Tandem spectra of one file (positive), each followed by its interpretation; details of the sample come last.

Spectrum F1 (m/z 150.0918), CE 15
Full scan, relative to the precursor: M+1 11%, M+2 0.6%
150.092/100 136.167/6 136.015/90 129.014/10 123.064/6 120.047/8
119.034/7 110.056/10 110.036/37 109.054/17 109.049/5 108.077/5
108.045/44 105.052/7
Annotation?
Ion formula C9H12NO+; adduct and structure open. This scan alone may not settle the call. Much of the strong signal is not assigned to this ion. Eluted at 101 s.

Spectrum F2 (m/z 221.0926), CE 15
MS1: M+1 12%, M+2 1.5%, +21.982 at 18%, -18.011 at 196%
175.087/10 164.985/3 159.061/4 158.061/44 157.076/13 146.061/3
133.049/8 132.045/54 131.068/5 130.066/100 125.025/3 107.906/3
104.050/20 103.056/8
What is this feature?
[M+H]+ of C11H12N2O3; best candidate, uncertain: Oxindolylalanine, NC(CC1C(=O)Nc2ccccc21)C(=O)O. Eluted at 91 s.
Possible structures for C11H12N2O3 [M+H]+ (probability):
- 0.53 Oxindolylalanine, NC(CC1C(=O)Nc2ccccc21)C(=O)O
- 0.03 2-amino-3-(3-hydroxyindol-3-yl)propanoic acid, NC(CC1(O)C=Nc2ccccc21)C(=O)O
- 0.03 NC1CC2(O)C(O)c3ccccc3N2C1=O (in silico)
- 0.41 not listed
Fragment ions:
- 175.087 C10H11N2O+ (loss of CH2O2)
- 158.061 C10H8NO+ (loss of CH5NO2)
- 157.076 C10H9N2+ (loss of CH2O2 + H2O)
- 132.045 C8H6NO+ (loss of C3H7NO2)
- 130.066 C9H8N+ (loss of C2H5NO3)
- 104.050 C7H6N+

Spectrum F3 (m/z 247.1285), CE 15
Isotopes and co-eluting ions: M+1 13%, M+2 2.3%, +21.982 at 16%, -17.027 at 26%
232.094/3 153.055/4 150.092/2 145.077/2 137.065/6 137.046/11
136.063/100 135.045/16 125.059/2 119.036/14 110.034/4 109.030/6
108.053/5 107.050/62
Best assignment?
Ion formula probably C10H19N2O5+. This scan alone may not settle the call. Eluted at 110 s.
Fragment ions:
- 153.055 C8H9O3+ (loss of C2H10N2O2)
- 135.045 C8H7O2+
- 109.030 C6H5O2+
- 107.050 C7H7O+

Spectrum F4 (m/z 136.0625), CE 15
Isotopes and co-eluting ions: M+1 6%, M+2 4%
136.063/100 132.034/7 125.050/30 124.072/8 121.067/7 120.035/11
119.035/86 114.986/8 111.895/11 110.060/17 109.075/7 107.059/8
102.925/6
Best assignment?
Ion formula C5H6N5+; adduct and structure open. This scan alone may not settle the call. Eluted at 95 s.
Fragment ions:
- 136.063 C5H6N5+ (precursor)
- 119.035 C5H3N4+ (loss of NH3)

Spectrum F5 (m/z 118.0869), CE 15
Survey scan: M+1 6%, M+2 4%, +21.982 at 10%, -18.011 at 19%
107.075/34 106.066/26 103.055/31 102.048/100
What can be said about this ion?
Ion formula probably C5H12NO2+. Much of the strong signal is not assigned to this ion. Eluted at 70 s.

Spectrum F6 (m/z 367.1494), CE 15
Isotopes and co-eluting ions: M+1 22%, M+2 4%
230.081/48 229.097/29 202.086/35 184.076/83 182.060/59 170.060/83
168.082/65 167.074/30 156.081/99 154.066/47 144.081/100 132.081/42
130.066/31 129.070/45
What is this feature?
The ion at 184.076 would be the monomer if this is a proton-bound dimer. By mass alone: 156.081 C11H10N+, 144.081 C10H10N+, 132.081 C9H10N+, 130.066 C9H8N+, 129.070 C10H9+. Commonly read as 130.066 (indole methylene), though other structures fit. Formula candidates: C17H23N2O7+, score 0.27. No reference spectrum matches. Eluted at 103 s.

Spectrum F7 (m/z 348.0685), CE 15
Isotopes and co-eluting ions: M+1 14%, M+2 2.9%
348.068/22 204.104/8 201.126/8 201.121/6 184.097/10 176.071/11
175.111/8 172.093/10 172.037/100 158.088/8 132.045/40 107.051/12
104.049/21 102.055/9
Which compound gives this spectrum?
Ion C14H15NNaO8+, likely [M+Na]+ of C14H15NO8; structure open. Class: Organooxygen compounds. This scan alone may not settle the call. Eluted at 113 s.
Fragment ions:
- 348.068 C14H15NNaO8+ (precursor)
- 176.071 C10H10NO2+
- 172.037 C8H7NNaO2+
- 132.045 C8H6NO+
- 104.049 C7H6N+
- 102.055 C4H8NO2+

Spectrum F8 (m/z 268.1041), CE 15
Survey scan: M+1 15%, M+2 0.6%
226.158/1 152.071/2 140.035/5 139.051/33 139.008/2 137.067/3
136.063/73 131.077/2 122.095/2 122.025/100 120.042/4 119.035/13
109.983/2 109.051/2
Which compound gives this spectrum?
Tentatively Adenosine, Nc1ncnc2c1ncn2C1OC(CO)C(O)C1O or a related isomer (C10H13N5O4, [M+H]+). Class: Purine nucleosides. Eluted at 97 s.
Possible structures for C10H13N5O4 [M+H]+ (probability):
- 0.37 Adenosine, Nc1ncnc2c1ncn2C1OC(CO)C(O)C1O
- 0.20 Nc1nncc2c1ncn2C1(O)C(O)COC1CO
- 0.04 4-(6-aminopurin-9-yl)-2-(hydroxymethyl)oxolane-3,4-diol, Nc1ncnc2c1ncn2C1(O)COC(CO)C1O
- 0.39 not listed
Fragment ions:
- 140.035 C6H6NO3+
- 139.051 C6H7N2O2+
- 136.063 C5H6N5+
- 122.025 C6H4NO2+

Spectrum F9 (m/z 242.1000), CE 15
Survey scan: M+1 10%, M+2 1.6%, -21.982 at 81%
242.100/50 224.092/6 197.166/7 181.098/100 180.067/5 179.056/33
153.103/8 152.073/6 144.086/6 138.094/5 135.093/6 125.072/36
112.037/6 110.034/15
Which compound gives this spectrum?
Ion formula C9H17NNaO5+; adduct and structure open. Another ion of the same compound would help confirm this. Much of the strong signal is not assigned to this ion. Eluted at 109 s.

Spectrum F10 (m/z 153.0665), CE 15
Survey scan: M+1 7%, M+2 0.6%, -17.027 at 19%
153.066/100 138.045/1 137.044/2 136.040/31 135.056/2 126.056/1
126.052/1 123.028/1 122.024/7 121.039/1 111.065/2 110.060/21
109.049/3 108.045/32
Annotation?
Likely N1-Methyl-2-pyridone-5-carboxamide, Cn1cc(C(N)=O)ccc1=O (C7H8N2O2, [M+H]+). Class: Pyridines and derivatives. Eluted at 83 s.
Possible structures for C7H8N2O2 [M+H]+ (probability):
- 0.84 N1-Methyl-2-pyridone-5-carboxamide, Cn1cc(C(N)=O)ccc1=O
- 0.16 not listed
Fragment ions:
- 153.066 C7H9N2O2+ (precursor)
- 136.040 C7H6NO2+ (loss of NH3)
- 135.056 C7H7N2O+ (loss of H2O)
- 126.056 C6H8NO2+ (loss of HCN)
- 122.024 C6H4NO2+ (loss of CH5N)
- 110.060 C6H8NO+ (loss of HNCO)
- 108.045 C6H6NO+ (loss of CH3NO)

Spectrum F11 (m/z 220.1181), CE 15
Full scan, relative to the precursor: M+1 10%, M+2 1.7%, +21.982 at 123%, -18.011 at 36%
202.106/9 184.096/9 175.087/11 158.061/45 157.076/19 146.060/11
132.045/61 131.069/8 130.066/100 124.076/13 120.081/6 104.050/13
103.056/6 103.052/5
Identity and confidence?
Likely pantothenic acid, CC(C)(CO)C(O)C(=O)NCCC(=O)O (C9H17NO5, [M+H]+). Eluted at 109 s.
Possible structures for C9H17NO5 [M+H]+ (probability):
- 0.78 pantothenic acid, CC(C)(CO)C(O)C(=O)NCCC(=O)O
- 0.03 3-[(2,4-dihydroxy-4-methylpentanoyl)amino]propanoic acid, CC(C)(O)CC(O)C(=O)NCCC(=O)O
- 0.19 not listed
Fragment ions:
- 202.106 C9H16NO4+ (loss of H2O)
- 184.096 C9H14NO3+ (loss of 2 H2O)
- 132.045 C8H6NO+ (loss of CH12O4)
- 130.066 C9H8N+ (loss of H10O5)
- 124.076 C7H10NO+ (loss of C2H8O4)
- 120.081 C8H10N+
- 104.050 C7H6N+
- 103.056 C8H7+

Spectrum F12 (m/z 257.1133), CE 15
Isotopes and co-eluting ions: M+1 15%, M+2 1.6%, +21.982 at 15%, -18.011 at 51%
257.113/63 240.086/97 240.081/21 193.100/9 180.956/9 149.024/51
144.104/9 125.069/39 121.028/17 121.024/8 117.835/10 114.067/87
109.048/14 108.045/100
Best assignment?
Ion formula probably C11H17N2O5+. Eluted at 92 s.
Possible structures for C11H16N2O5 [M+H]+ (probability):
- 0.38 1-(beta-Ribofuranosyl)-1,4-dihydronicotinamide, NC(=O)C1=CN(C2OC(CO)C(O)C2O)C=CC1
- 0.06 NC(=O)C1=CC=CN(C2OC(CO)C(O)C2O)C1
- 0.05 NC(=O)C1=CN(C2OC(CO)C(O)C2O)CC=C1
- 0.51 not listed
Fragment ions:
- 257.113 C11H17N2O5+ (precursor)
- 240.086 C11H14NO5+ (loss of NH3)
- 149.024 C8H5O3+
- 121.028 C7H5O2+
- 121.024 C2H5N2O4+
- 108.045 C6H6NO+

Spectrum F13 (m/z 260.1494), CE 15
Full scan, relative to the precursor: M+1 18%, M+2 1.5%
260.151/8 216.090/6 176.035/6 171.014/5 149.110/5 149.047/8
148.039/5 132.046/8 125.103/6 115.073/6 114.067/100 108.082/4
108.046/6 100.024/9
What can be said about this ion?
Formula candidates: C12H22NO5+, score 0.17. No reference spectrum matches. Eluted at 89 s.

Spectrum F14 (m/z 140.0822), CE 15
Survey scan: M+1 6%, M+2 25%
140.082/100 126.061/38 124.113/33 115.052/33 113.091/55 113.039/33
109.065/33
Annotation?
Ion formula probably C6H10N3O+. This scan alone may not settle the call. Eluted at 90 s.

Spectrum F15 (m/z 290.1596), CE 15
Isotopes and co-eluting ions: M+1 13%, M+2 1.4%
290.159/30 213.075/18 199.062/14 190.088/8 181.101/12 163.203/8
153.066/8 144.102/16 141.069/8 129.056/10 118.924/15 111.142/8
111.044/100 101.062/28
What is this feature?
Ion formula probably C13H24NO6+. The call may need more than this one scan. Eluted at 75 s.
Fragment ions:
- 290.159 C13H24NO6+ (precursor)
- 213.075 C10H13O5+ (loss of C3H11NO)
- 190.088 C11H12NO2+
- 144.102 C7H14NO2+
- 129.056 C6H9O3+
- 111.044 C6H7O2+

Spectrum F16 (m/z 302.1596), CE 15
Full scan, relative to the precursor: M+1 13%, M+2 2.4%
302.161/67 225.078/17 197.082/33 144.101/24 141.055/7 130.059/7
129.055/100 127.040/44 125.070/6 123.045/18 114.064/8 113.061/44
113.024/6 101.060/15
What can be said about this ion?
Ion C14H24NO6+, likely [M+H]+ of C14H23NO6; structure open. Eluted at 108 s.
Fragment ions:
- 302.161 C14H24NO6+ (precursor)
- 225.078 C11H13O5+ (loss of C3H11NO)
- 197.082 C10H13O4+
- 144.101 C7H14NO2+
- 141.055 C7H9O3+
- 129.055 C6H9O3+
- 127.040 C6H7O3+
- 123.045 C7H7O2+
- 113.061 C6H9O2+
- 113.024 C5H5O3+
- 101.060 C5H9O2+

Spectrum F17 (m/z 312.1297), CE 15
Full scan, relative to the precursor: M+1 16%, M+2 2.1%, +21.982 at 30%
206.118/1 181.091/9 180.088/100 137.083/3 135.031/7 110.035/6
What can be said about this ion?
Likely N2,N2-Dimethylguanosine, CN(C)c1nc2c(ncn2C2OC(CO)C(O)C2O)c(=O)[nH]1 (C12H17N5O5, [M+H]+). Class: Purine nucleosides. Eluted at 112 s.
Possible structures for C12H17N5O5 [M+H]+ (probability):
- 0.88 N2,N2-Dimethylguanosine, CN(C)c1nc2c(ncn2C2OC(CO)C(O)C2O)c(=O)[nH]1
- 0.12 not listed
Fragment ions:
- 180.088 C7H10N5O+ (*n1cnc2c(=O)[nH]c(N(C)C)nc21)
- 135.031 C5H3N4O+
- 110.035 C4H4N3O+

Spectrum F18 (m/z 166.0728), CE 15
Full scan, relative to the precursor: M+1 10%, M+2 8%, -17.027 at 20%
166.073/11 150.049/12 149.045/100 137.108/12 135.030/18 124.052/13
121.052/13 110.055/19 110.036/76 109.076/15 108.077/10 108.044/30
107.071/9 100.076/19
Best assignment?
Ion C6H8N5O+, likely [M+H]+ of C6H7N5O; structure open. Eluted at 72 s.
Possible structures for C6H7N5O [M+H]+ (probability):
- 0.25 1-Methylguanine, Cn1c(N)nc2nc[nH]c2c1=O
- 0.07 7-MeG, Cn1cnc2nc(N)nc(O)c21
- 0.03 9-Methylguanine, Cn1cnc2c(O)nc(N)nc21
- 0.03 Cn1c(O)nc(N)c2ncnc1-2 (in silico)
- 0.62 not listed
Fragment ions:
- 166.073 C6H8N5O+ (precursor)
- 149.045 C6H5N4O+ (loss of NH3)
- 135.030 C5H3N4O+ (loss of CH5N)
- 124.052 C5H6N3O+ (loss of CH2N2)
- 110.036 C4H4N3O+ (loss of C2H4N2)

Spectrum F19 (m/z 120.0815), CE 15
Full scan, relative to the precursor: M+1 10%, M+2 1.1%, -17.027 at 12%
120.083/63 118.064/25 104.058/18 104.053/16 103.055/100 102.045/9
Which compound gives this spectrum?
Neutral losses: NH3 to 103.055. By mass alone: 103.055 C8H7+. Formula candidates: C8H10N+, score 0.69. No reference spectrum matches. Eluted at 104 s.

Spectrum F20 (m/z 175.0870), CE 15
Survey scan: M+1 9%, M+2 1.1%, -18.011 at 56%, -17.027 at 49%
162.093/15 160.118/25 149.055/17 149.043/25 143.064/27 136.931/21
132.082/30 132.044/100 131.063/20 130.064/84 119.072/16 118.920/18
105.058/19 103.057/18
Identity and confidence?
Ion C10H11N2O+, likely [M+H]+ of C10H10N2O; structure open. This scan alone may not settle the call. Eluted at 94 s.
Fragment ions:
- 132.082 C9H10N+ (loss of HNCO)
- 132.044 C8H6NO+ (loss of C2H5N)
- 130.064 C9H8N+ (loss of CH3NO)

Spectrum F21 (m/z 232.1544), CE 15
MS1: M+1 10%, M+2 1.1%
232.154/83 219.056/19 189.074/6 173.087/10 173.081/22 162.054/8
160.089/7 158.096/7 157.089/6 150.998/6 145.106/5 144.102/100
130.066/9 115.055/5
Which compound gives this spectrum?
Ion formula probably C11H22NO4+. Eluted at 112 s.
Fragment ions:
- 232.154 C11H22NO4+ (precursor)
- 173.081 C8H13O4+ (loss of C3H9N)
- 144.102 C7H14NO2+ (loss of C4H8O2)
- 130.066 C9H8N+
- 115.055 C9H7+

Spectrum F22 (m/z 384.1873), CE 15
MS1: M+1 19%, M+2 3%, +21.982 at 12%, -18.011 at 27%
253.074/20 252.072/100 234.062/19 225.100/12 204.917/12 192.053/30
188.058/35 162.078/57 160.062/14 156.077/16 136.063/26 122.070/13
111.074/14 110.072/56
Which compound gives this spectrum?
No formula scored well. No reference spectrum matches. Eluted at 81 s.

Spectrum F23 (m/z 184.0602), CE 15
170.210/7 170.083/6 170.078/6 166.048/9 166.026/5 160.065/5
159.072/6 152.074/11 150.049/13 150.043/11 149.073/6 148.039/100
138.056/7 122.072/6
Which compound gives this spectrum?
Ion C8H10NO4+, likely [M+H]+ of C8H9NO4; structure open. The spectrum may be mixed. Eluted at 82 s.
Fragment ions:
- 148.039 C8H6NO2+ (loss of 2 H2O)
- 138.056 C7H8NO2+ (loss of CH2O2)

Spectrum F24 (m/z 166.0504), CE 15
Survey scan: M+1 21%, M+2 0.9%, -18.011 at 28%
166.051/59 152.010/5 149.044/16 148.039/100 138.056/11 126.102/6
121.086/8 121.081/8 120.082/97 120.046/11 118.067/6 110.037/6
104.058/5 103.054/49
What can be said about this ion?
Ion formula C8H8NO3+; adduct and structure open. Eluted at 88 s.

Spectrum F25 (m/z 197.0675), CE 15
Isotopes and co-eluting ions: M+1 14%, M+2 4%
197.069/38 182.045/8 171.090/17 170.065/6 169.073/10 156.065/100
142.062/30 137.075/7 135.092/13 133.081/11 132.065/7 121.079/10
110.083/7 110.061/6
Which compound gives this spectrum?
Ion formula probably C7H9N4O3+. This scan alone may not settle the call. Eluted at 104 s.
Possible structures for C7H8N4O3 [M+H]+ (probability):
- 0.26 1,3-dimethyluric acid, Cn1c(=O)c2[nH]c(=O)[nH]c2n(C)c1=O
- 0.11 1,9-dimethyluric acid, Cn1c(=O)[nH]c2c([nH]c(=O)n2C)c1=O
- 0.08 1,7-dimethyluric acid, Cn1c(=O)[nH]c2[nH]c(=O)n(C)c2c1=O
- 0.55 not listed
Fragment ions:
- 197.069 C7H9N4O3+ (precursor)
- 169.073 C6H9N4O2+ (loss of CO)
- 142.062 C5H8N3O2+ (loss of C2HNO)
- 110.061 C6H8NO+ (loss of CHN3O2)

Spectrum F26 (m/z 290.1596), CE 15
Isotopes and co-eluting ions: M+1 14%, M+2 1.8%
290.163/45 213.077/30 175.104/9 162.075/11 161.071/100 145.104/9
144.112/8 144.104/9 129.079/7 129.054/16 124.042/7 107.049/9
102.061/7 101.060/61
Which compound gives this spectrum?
Ion formula probably C13H24NO6+. This scan alone may not settle the call. Eluted at 100 s.

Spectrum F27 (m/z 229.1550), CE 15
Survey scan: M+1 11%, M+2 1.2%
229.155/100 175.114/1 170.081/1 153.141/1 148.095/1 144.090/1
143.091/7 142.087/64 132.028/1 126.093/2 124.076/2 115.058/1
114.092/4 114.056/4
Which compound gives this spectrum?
[M]+ of C11H21N2O3; best candidate, uncertain: Tmap, CC(C(=O)N1CCCC1C(=O)[O-])[N+](C)(C)C. Eluted at 84 s.
Possible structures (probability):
- 0.68 Tmap, CC(C(=O)N1CCCC1C(=O)[O-])[N+](C)(C)C as [M]+
- 0.03 C[N+](C)(C)CCC(=O)N1CCCC1C(=O)O as [M]+ (in silico)
- 0.29 not listed
Fragment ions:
- 229.155 C11H21N2O3+ (precursor)
- 142.087 C7H12NO2+ (loss of C4H9NO)
- 114.092 C6H12NO+
- 114.056 C5H8NO2+

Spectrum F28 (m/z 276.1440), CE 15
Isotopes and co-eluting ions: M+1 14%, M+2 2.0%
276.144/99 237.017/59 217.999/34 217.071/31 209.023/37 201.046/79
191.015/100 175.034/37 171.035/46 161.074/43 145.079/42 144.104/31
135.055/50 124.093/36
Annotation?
Neutral losses: C3H9N to 217.071. No formula scored well. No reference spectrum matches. Eluted at 84 s.

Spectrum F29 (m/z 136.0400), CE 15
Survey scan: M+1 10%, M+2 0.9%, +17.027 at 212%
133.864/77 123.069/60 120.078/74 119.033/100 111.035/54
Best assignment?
Ion formula probably C7H6NO2+. This scan alone may not settle the call. Much of the strong signal is not assigned to this ion. Eluted at 80 s.

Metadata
Acquired on: Waters SYNAPT G2-S
